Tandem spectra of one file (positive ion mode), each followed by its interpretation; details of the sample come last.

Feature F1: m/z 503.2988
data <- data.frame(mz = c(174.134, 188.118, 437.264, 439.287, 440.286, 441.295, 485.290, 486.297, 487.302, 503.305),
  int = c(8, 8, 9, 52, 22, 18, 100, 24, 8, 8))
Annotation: Best ion formula, uncertain: C29H43O7+. Confidence 0.57. RT = 5.4 min.
Fragment ions: m/z 485.290 C29H41O6+ (H2O lost) | m/z 486.297 C29H42O6+• | m/z 503.305 C29H43O7+ precursor

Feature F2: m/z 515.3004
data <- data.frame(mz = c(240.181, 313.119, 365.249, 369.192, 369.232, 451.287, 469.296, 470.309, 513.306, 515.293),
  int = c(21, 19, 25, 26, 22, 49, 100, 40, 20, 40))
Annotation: Best ion formula, uncertain: C28H44NaO7+. A better scan would help confirm this. RT = 5.3 min

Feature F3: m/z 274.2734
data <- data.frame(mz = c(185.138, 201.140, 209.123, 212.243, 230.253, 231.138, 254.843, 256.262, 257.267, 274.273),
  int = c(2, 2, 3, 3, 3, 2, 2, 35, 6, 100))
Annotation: C16H36NO2+; most likely C16H35NO2 as [M+H]+. No structure assigned. A better scan would help confirm this. Confidence 0.83. RT = 5.3 min.
Fragment ions: m/z 256.262 C16H34NO+ (H2O lost) | m/z 274.273 C16H36NO2+ precursor
Possible structures for C16H35NO2 [M+H]+ (probability): 16% Lauryldiethanolamine, CCCCCCCCCCCCN(CCO)CCO | 84% something else

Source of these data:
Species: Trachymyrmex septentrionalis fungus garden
MS platform: maXis
Extract: dichloromethane/methanol
Material: fungus garden
Method: C18 reversed phase, ESI, maXis Q-TOF
Dataset: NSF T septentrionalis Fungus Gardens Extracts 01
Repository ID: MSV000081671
